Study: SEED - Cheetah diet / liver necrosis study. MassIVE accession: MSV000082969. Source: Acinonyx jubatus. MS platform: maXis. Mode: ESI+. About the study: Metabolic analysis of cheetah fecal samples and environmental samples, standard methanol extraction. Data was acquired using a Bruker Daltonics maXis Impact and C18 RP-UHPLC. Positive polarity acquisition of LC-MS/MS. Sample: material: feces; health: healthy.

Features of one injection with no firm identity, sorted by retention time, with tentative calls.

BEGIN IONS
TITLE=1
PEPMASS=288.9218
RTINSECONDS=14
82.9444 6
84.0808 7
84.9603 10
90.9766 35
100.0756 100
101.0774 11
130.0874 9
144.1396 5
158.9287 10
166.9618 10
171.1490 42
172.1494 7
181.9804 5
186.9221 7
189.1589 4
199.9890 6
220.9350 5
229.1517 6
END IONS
Low-mass fragments fit 84.0808 C5H10N+. Formula: undetermined. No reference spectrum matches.

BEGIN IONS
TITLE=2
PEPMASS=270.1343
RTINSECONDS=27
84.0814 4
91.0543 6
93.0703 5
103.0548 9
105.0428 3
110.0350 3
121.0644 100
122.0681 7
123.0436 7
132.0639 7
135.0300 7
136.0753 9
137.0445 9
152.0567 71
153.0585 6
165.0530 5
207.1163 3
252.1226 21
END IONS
Likely formula C13H19NO5 ([M+H]+, ion C13H20NO5+). This scan alone may not settle the call. (p = 0.88).
Fragment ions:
  84.0814 C5H10N+
  91.0543 C7H7+
  93.0703 C7H9+
  103.0548 C8H7+
  121.0644 C8H9O+
  123.0436 C7H7O2+
  136.0753 C8H10NO+
  137.0445 C4H9O5+
  252.1226 C13H18NO4+ (H2O lost)

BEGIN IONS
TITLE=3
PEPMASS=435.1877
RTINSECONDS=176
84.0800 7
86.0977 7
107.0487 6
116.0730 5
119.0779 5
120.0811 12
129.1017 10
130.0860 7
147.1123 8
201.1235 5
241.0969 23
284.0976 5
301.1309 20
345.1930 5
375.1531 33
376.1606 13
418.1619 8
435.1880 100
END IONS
Mass differences fit NH3 to 418.1619. Low-mass fragments fit 147.1123 C6H15N2O2+, 130.0860 C6H12NO2+, 120.0811 C8H10N+. Commonly read as 120.0811 (phenylalanine immonium), though other structures fit. Formula: undetermined. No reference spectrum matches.

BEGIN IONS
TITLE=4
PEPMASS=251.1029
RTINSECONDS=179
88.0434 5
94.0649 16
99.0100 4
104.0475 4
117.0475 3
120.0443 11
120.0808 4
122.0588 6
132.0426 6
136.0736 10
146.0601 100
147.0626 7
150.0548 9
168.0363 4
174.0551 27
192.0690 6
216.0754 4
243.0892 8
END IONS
[M+H]+ of C12H14N2O4, probably 2-acetamido-4-(2-aminophenyl)-4-oxobutanoic acid, CC(=O)NC(CC(=O)c1ccccc1N)C(=O)O. (p = 0.83).
Possible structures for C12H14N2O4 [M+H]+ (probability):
  2-acetamido-4-(2-aminophenyl)-4-oxobutanoic acid, CC(=O)NC(CC(=O)c1ccccc1N)C(=O)O, p=0.83
  other, p=0.17
Fragment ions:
  94.0649 C6H8N+ from *c1ccccc1N
  120.0443 C7H6NO+ from *C(=O)c1ccccc1N
  120.0808 C8H10N+
  146.0601 C9H8NO+
  150.0548 C8H8NO2+
  174.0551 C10H8NO2+ (C2H7NO2 lost)

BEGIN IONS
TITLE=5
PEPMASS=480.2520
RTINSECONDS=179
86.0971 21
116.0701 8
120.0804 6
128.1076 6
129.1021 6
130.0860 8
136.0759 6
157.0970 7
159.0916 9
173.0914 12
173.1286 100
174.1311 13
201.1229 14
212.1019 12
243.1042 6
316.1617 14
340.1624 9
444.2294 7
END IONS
Low-mass fragments fit 173.1286 C8H17N2O2+, 159.0916 C10H11N2+, 157.0970 C7H13N2O2+, 136.0759 C8H10NO+, 130.0860 C6H12NO2+, 129.1021 C6H13N2O+, 128.1076 C7H14NO+, 120.0804 C8H10N+, 116.0701 C5H10NO2+. Formula: undetermined. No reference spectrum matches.

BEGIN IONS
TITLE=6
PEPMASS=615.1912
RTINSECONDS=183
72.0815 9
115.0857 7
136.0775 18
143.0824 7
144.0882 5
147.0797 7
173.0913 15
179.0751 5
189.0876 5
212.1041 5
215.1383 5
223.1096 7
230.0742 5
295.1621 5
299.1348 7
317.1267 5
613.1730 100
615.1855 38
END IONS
Best ion formula, uncertain: C25H36NaO16+. This scan alone may not settle the call.

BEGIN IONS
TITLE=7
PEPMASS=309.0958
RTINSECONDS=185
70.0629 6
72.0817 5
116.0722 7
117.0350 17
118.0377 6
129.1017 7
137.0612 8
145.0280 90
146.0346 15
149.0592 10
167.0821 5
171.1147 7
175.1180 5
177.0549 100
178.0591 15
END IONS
Candidate ion formulas, none certain: C9H18N4O6P+, score 0.11. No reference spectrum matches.

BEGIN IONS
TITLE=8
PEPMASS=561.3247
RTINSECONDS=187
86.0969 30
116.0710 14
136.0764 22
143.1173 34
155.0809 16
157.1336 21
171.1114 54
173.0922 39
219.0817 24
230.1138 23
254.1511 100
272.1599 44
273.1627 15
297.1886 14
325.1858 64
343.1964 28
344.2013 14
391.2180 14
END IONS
Best ion formula, uncertain: C24H45N6O9+. (p = 0.69).
Fragment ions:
  86.0969 C5H12N+
  116.0710 C5H10NO2+
  136.0764 C8H10NO+
  143.1173 C7H15N2O+
  155.0809 C7H11N2O2+
  157.1336 C8H17N2O+
  173.0922 C7H13N2O3+
  230.1138 C9H16N3O4+
  254.1511 C14H22O4+•
  272.1599 C12H22N3O4+
  297.1886 C9H25N6O5+
  325.1858 C14H29O8+
  343.1964 C14H31O9+
  391.2180 C16H31N4O7+
